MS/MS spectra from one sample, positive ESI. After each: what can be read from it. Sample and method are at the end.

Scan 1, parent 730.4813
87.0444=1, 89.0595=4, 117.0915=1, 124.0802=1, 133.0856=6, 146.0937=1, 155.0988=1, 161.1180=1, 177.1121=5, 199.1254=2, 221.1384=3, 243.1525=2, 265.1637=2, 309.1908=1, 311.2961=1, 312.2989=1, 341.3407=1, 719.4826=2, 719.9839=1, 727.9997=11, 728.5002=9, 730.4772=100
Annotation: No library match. Formula: undetermined. Low-mass fragments fit 133.0856 C6H13O3+, 117.0915 C6H13O2+, 89.0595 C4H9O2+, 87.0444 C4H7O2+. Observed at 7.9 min.

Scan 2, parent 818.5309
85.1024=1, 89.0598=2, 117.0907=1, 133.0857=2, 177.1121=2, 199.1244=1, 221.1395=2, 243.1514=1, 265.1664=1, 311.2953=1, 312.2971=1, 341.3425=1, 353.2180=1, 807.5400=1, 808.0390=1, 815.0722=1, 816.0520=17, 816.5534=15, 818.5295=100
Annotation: Tentative composition C46H77NO9P+. A better scan would help confirm this. Observed at 7.8 min.

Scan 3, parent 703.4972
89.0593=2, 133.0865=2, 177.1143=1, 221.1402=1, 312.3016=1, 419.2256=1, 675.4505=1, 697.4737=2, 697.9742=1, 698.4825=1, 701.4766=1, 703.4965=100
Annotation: Tentative composition C36H72NaO11+. A better scan would help confirm this. Observed at 7.9 min.

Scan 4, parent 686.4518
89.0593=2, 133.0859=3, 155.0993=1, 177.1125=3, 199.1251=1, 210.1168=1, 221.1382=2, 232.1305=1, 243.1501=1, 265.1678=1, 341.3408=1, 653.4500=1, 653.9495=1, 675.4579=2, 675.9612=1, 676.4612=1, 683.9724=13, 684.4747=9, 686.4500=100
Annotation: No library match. Formula: undetermined. Low-mass fragments fit 133.0859 C6H13O3+, 89.0593 C4H9O2+. Observed at 7.9 min.

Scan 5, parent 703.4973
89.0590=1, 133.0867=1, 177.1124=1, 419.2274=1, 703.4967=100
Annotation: C36H72NaO11+; most likely C36H72O11 as [M+Na]+. No structure assigned. Likely class: Fatty Acyls. A better scan would help confirm this. (p = 0.80). Observed at 7.9 min.
Peak assignments: 89.0590 C4H9O2+; 133.0867 C6H13O3+; 703.4967 precursor
Chance of each structure for C36H72O11 [M+Na]+: CCCCCCCCCCCCCCCCCC(=O)OCCOCCOCCOCCOCCOCCOCCOCCOCCO: 0.35; not listed: 0.65

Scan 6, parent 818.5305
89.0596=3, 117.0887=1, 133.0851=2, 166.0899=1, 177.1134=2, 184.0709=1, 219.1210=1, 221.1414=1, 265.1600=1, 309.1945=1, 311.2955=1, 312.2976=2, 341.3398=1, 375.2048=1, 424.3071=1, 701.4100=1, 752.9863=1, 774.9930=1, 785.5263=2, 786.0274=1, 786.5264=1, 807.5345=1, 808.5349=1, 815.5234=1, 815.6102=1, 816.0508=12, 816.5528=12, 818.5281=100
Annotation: Tentative composition C46H77NO9P+. A better scan would help confirm this. Observed at 7.9 min.

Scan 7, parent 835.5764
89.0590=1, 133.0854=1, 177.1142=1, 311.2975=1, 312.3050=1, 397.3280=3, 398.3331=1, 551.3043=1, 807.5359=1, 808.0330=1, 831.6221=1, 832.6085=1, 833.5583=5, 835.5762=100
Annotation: Tentative composition C42H84NaO14+. Another ion of the same compound would help confirm this. Observed at 7.8 min.

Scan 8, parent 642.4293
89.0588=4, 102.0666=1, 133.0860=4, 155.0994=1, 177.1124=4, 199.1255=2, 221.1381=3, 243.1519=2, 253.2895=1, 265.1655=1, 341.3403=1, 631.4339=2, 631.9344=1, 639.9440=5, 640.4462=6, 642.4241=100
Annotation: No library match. Formula: undetermined. Low-mass fragments fit 133.0860 C6H13O3+, 89.0588 C4H9O2+. Observed at 8.0 min.

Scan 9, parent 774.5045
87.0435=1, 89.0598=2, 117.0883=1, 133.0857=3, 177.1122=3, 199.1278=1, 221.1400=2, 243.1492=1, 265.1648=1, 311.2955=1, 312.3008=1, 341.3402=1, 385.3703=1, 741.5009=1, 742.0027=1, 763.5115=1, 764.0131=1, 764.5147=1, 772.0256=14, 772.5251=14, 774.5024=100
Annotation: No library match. Formula: undetermined. Low-mass fragments fit 133.0857 C6H13O3+, 89.0598 C4H9O2+. Observed at 7.9 min.

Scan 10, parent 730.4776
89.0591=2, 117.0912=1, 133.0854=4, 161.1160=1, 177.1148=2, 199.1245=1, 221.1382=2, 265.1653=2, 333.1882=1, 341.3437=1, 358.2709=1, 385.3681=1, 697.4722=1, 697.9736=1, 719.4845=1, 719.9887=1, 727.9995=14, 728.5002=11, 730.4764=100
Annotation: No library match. Formula: undetermined. Low-mass fragments fit 117.0912 C6H13O2+, 89.0591 C4H9O2+. Observed at 7.9 min.

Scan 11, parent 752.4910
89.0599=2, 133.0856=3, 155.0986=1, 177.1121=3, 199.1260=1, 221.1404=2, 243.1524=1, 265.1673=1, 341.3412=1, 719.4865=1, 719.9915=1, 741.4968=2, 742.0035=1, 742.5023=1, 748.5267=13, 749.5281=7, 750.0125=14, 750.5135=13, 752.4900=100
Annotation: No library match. Formula: undetermined. Low-mass fragments fit 133.0856 C6H13O3+, 89.0599 C4H9O2+. Observed at 7.9 min.

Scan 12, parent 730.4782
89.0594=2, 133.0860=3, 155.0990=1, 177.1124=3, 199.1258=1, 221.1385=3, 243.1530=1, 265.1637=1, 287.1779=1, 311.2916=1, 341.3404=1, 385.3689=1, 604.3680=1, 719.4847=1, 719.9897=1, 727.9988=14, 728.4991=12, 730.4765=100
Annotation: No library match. Formula: undetermined. Low-mass fragments fit 133.0860 C6H13O3+, 89.0594 C4H9O2+. Observed at 7.9 min.

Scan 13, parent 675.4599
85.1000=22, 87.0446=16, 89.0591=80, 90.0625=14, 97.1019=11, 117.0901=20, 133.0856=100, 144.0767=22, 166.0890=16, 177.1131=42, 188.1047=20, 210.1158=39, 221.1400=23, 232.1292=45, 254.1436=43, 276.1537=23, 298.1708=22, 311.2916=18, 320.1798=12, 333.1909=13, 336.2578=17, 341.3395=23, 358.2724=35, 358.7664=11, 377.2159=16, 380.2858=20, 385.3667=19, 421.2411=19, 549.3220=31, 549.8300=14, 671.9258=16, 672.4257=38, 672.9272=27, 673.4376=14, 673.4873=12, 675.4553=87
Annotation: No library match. Formula: undetermined. Low-mass fragments fit 133.0856 C6H13O3+, 89.0591 C4H9O2+, 87.0446 C4H7O2+. Observed at 7.9 min.

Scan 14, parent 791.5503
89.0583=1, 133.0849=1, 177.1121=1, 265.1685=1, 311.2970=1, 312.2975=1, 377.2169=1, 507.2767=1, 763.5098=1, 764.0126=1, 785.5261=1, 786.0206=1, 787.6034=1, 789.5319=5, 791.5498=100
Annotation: Tentative composition C41H80N2O10P+. A better scan would help confirm this. Observed at 7.9 min.

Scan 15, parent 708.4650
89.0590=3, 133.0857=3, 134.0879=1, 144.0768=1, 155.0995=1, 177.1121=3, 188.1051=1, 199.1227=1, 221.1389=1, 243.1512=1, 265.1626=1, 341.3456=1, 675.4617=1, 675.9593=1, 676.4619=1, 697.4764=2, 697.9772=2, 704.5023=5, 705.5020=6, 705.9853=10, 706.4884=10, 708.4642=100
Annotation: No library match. Formula: undetermined. Low-mass fragments fit 133.0857 C6H13O3+, 89.0590 C4H9O2+. Observed at 7.9 min.

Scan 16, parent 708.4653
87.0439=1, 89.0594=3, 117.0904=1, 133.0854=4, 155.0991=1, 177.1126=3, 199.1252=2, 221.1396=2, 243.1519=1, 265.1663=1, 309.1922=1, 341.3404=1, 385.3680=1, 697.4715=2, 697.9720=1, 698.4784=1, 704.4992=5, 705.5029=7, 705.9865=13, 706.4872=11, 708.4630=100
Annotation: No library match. Formula: undetermined. Low-mass fragments fit 89.0594 C4H9O2+, 87.0439 C4H7O2+. Observed at 7.9 min.
